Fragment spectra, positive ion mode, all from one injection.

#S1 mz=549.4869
- (549.487 999) [C35H65O4+ (precursor)]
- (95.086 406) [C7H11+]
- (121.101 322) [C9H13+]
- (109.101 300) [C8H13+]
- (135.117 253) [C10H15+]
- (97.101 231) [C7H13+]
- (123.117 181) [C9H15+]
- (493.250 139)
- (219.211 126) [C16H27+]
- (137.132 122) [C10H17+]
- (111.117 110) [C8H15+]
- (313.274 102) [C19H37O3+]
- (239.237 95) [C16H31O+]
- (107.086 93) [C8H11+]
- (149.132 91) [C11H17+]
- (237.222 89) [C16H29O+]
- (341.305 74) [C21H41O3+]
- (93.070 71) [C7H9+]
- (111.081 68) [C7H11O+]
- (97.065 53) [C6H9O+]
- (191.179 50) [C14H23+]
- (151.148 38) [C11H19+]
- (163.148 38) [C12H19+]
- (125.132 32) [C9H17+]
- (139.112 29) [C9H15O+]
- (437.185 28)
- (165.164 21) [C12H21+]
- (125.096 21) [C8H13O+]
Assignment: C35H65O4+; most likely C35H66O5 as [M+H-H2O]+. No structure assigned. Likely class: Glycerolipids. It comes off at 47.3 min.

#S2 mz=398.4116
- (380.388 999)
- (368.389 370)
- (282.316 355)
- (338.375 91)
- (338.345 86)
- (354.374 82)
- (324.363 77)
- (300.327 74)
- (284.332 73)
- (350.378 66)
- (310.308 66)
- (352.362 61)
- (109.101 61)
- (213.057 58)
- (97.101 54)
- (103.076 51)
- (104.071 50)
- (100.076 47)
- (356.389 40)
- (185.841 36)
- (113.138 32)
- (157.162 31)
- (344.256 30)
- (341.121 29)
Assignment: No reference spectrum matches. No formula scored well. Fragments with one fitting formula: 109.101 C8H13+, 97.101 C7H13+. It comes off at 47.4 min.

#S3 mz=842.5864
- (184.073 999) [C5H15NO4P+]
- (264.268 336) [C18H34N+]
- (464.222 121)
- (463.218 108)
- (485.204 95)
- (486.205 95)
- (755.399 51)
- (282.279 42) [C18H36NO+]
- (339.288 42) [C21H39O3+]
- (283.019 39)
- (657.583 38)
- (252.270 31)
- (185.076 27)
- (361.273 25)
- (481.234 25)
- (502.498 25)
- (325.796 23)
- (518.503 22)
- (576.206 21)
- (227.202 20)
- (543.656 20)
- (505.156 20)
- (150.981 19)
- (617.497 18)
- (573.463 18)
- (656.717 18)
- (192.922 18)
- (335.071 18)
Assignment: Best ion formula, uncertain: C46H85NO10P+. A better scan would help confirm this. It comes off at 47.5 min.

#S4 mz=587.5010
- (313.274 999) [C19H37O3+]
- (95.086 556) [C7H11+]
- (587.504 500) [C38H67O4+ (precursor)]
- (93.070 370) [C7H9+]
- (107.086 348) [C8H11+]
- (121.101 332) [C9H13+]
- (109.101 317) [C8H13+]
- (327.289 277) [C20H39O3+]
- (123.117 245) [C9H15+]
- (135.117 194) [C10H15+]
- (191.179 176) [C14H23+]
- (97.101 157) [C7H13+]
- (131.086 125) [C10H11+]
- (119.085 121) [C9H11+]
- (123.080 117) [C8H11O+]
- (137.132 107) [C10H17+]
- (299.257 104) [C18H35O3+]
- (91.054 92) [C7H7+]
- (97.065 84) [C6H9O+]
- (239.236 79) [C16H31O+]
- (257.226 78) [C19H29+]
- (105.070 76) [C8H9+]
- (149.132 76) [C11H17+]
- (159.117 74) [C12H15+]
- (133.101 70) [C10H13+]
- (367.285 67) [C22H39O4+]
- (173.132 67) [C13H17+]
- (177.164 65) [C13H21+]
Assignment: Best ion formula, uncertain: C38H67O4+. It comes off at 47.9 min.

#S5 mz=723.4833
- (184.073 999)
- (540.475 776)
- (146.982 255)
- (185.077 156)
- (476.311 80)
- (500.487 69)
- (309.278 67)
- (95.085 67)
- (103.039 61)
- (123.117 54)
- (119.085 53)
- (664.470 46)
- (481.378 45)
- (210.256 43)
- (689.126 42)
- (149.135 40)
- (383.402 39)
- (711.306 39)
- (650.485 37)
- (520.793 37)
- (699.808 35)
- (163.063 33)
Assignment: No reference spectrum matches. No formula scored well. Fragments with one fitting formula: 123.117 C9H15+, 103.039 C4H7O3+, 95.085 C7H11+. It comes off at 48.1 min.

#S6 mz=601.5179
- (601.519 999) [C39H69O4+ (precursor)]
- (95.086 715) [C7H11+]
- (109.101 373) [C8H13+]
- (121.101 297) [C9H13+]
- (135.117 292) [C10H15+]
- (97.101 244) [C7H13+]
- (265.253 216) [C18H33O+]
- (149.133 177) [C11H17+]
- (93.070 175) [C7H9+]
- (123.117 164) [C9H15+]
- (107.086 140) [C8H11+]
- (137.132 123) [C10H17+]
- (111.117 94) [C8H15+]
- (247.242 89) [C18H31+]
- (139.112 86) [C9H15O+]
- (113.096 84) [C7H13O+]
- (245.227 83) [C18H29+]
- (147.117 81) [C11H15+]
- (263.238 79) [C18H31O+]
- (339.290 76) [C21H39O3+]
- (163.148 74) [C12H19+]
- (133.101 65) [C10H13+]
- (151.149 62) [C11H19+]
- (161.133 61) [C12H17+]
- (119.086 59) [C9H11+]
- (165.164 52) [C12H21+]
- (175.148 46) [C13H19+]
- (111.081 46) [C7H11O+]
Assignment: C39H69O4+; most likely C39H70O5 as [M+H-H2O]+. No structure assigned. It comes off at 48.3 min.

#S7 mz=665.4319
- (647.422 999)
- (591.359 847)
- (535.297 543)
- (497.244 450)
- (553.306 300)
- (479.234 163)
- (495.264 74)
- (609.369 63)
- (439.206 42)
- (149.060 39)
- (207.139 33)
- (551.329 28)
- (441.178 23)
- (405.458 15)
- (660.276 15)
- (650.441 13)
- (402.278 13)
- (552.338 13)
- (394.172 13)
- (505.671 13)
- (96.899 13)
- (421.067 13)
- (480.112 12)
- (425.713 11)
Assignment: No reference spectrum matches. Formula candidates: C41H62O5P+ (score 0.19, explains 90%); C43H57N2O4+ (score 0.11, explains 88%); C31H61N4O11+ (score 0.11, explains 89%). Mass differences fit H2O to 647.422. It comes off at 48.3 min.

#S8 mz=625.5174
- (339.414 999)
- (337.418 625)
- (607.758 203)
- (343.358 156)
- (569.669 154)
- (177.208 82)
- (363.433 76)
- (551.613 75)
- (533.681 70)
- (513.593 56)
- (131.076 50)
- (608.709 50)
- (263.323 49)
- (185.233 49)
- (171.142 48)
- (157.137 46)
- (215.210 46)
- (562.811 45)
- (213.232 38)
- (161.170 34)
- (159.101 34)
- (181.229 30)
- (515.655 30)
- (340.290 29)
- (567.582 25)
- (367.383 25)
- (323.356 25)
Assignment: The ion is C41H69O4+. A better scan would help confirm this. Much of the strong signal is not assigned to this ion. It comes off at 48.3 min.

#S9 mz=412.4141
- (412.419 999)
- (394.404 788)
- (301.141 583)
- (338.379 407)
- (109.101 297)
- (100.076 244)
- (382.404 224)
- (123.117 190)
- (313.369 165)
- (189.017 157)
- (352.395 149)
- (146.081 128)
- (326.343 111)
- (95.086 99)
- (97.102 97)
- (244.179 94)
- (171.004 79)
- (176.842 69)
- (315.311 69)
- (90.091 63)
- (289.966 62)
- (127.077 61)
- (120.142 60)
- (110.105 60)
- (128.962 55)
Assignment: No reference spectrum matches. No formula scored well. Mass differences fit H2O to 394.404, CH2O to 382.404, C2H4O2 to 352.395. Fragments with one fitting formula: 146.081 C6H12NO3+, 123.117 C9H15+, 109.101 C8H13+, 97.102 C7H13+, 95.086 C7H11+, 90.091 C4H12NO+. It comes off at 48.4 min.

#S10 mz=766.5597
- (184.073 999) [C5H15NO4P+]
- (377.269 557) [C23H37O4+]
- (339.290 249) [C21H39O3+]
- (431.216 237)
- (625.516 228) [C34H74O7P+]
- (104.107 225)
- (95.086 221) [C7H11+]
- (133.102 171) [C10H13+]
- (121.102 142) [C9H13+]
- (390.277 137)
- (246.088 136) [C10H17NO4P+]
- (119.086 133) [C9H11+]
- (490.295 132)
- (146.982 116)
- (93.070 114) [C7H9+]
- (457.238 108)
- (120.966 106)
- (175.112 106) [C12H15O+]
- (107.086 102) [C8H11+]
- (428.255 96)
- (109.102 96) [C8H13+]
- (133.086 93)
- (583.370 89)
- (191.143 89) [C13H19O+]
- (303.232 87) [C20H31O2+]
- (147.117 82) [C11H15+]
- (91.054 80) [C7H7+]
- (131.086 80) [C10H11+]
Assignment: Best ion formula, uncertain: C40H81NO10P+. A better scan would help confirm this. It comes off at 48.5 min.

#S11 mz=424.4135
- (424.417 999) [C27H54NO2+ (precursor)]
- (282.316 249) [C19H40N+]
- (369.088 230)
- (406.405 215) [C27H52NO+ (loss of H2O)]
- (130.086 126) [C6H12NO2+]
- (95.086 108) [C7H11+]
- (312.326 107) [C20H42NO+]
- (113.084 88)
- (97.101 86) [C7H13+]
- (123.117 84) [C9H15+]
- (111.117 81) [C8H15+]
- (312.365 67) [C21H46N+]
- (111.080 60) [C7H11O+]
- (109.102 54) [C8H13+]
- (327.078 54)
- (364.394 48) [C25H50N+ (loss of C2H4O2)]
- (135.116 47) [C10H15+]
- (314.138 43)
- (237.821 41)
- (251.730 38)
- (299.335 37)
- (144.952 36)
Assignment: Best ion formula, uncertain: C27H54NO2+. It comes off at 48.5 min.

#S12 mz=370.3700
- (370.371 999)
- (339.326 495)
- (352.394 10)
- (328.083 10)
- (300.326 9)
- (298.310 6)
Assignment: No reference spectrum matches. Formula candidates: C23H48NO2+ (score 0.26, explains 81%). It comes off at 48.5 min.

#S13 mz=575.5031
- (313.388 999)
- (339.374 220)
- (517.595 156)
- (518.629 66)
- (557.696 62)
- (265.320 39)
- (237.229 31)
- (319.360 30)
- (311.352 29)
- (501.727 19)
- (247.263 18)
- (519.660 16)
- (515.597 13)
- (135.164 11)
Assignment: The ion is C37H67O4+. A better scan would help confirm this. Much of the strong signal is not assigned to this ion. It comes off at 48.6 min.

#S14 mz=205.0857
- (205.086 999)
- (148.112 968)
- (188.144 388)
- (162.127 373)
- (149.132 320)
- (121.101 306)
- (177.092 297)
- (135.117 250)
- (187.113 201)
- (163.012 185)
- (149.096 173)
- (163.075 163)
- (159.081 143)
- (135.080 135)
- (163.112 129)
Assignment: The ion is C12H13O3+. A better scan would help confirm this. It comes off at 48.7 min.

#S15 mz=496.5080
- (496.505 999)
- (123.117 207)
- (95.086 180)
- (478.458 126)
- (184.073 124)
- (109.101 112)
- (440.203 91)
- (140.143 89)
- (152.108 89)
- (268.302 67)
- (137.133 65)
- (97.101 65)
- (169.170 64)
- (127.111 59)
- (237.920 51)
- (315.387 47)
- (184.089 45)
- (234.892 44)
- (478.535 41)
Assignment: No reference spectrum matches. No formula scored well. Fragments with one fitting formula: 169.170 C10H21N2+, 152.108 C9H14NO+, 140.143 C9H18N+, 137.133 C10H17+, 123.117 C9H15+, 109.101 C8H13+, 97.101 C7H13+, 95.086 C7H11+. It comes off at 48.9 min.

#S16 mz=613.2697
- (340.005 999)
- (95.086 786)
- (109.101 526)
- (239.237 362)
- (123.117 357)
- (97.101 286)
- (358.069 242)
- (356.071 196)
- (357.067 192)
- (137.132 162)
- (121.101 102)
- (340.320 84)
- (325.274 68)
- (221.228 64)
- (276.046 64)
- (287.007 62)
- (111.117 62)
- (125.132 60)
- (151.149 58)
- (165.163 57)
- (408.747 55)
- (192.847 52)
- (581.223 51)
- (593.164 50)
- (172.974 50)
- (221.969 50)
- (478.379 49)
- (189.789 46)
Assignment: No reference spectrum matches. No formula scored well. Fragments with one fitting formula: 151.149 C11H19+, 125.132 C9H17+, 123.117 C9H15+, 111.117 C8H15+, 109.101 C8H13+, 97.101 C7H13+, 95.086 C7H11+. It comes off at 49.0 min.

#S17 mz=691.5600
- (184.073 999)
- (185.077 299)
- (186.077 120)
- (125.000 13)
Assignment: Best ion formula, uncertain: C38H78N2O6P+. The selected precursor is its M+2 isotope peak. It comes off at 49.2 min.

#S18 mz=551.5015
- (551.503 999) [C35H67O4+ (precursor)]
- (95.086 414) [C7H11+]
- (109.101 303) [C8H13+]
- (239.237 258) [C16H31O+]
- (123.117 170) [C9H15+]
- (97.101 140) [C7H13+]
- (137.132 92) [C10H17+]
- (221.226 55) [C16H29+]
- (439.201 52)
- (111.117 52) [C8H15+]
- (495.264 38)
- (151.148 32) [C11H19+]
- (125.132 24) [C9H17+]
- (165.163 21) [C12H21+]
- (454.461 21)
- (121.102 13)
- (383.143 12)
- (139.148 10)
- (135.117 7)
- (99.118 6)
- (500.347 5)
- (447.797 5)
- (153.974 5)
- (200.235 5)
Assignment: The ion is C35H67O4+. Likely class: Glycerolipids. It comes off at 49.4 min.

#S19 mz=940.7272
- (283.263 999) [C18H35O2+]
- (227.201 959) [C14H27O2+]
- (255.232 377) [C16H31O2+]
- (95.086 22)
- (109.101 13)
- (133.086 12)
Assignment: [M+NH4]+ of C50H98O14; a weak lead is CCCCCCCCCCCCCCCC(=O)OCCOCCOCCOCCOCCOCCOCCOCCOCCOCCOCCOC(=O)CCCCCCCCCCC or something close to it. Likely class: Glycerolipids. It comes off at 49.6 min.
Ranked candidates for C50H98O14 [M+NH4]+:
CCCCCCCCCCCCCCCC(=O)OCCOCCOCCOCCOCCOCCOCCOCCOCCOCCOCCOC(=O)CCCCCCCCCCC: 63%
none of these: 37%

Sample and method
Sample origin: Homo sapiens
Mass spectrometer: LTQ Orbitrap Velos
Time: 36 h
Material: primary human airway epithelial cells
Treatment: icMERS-CoV infection
Method: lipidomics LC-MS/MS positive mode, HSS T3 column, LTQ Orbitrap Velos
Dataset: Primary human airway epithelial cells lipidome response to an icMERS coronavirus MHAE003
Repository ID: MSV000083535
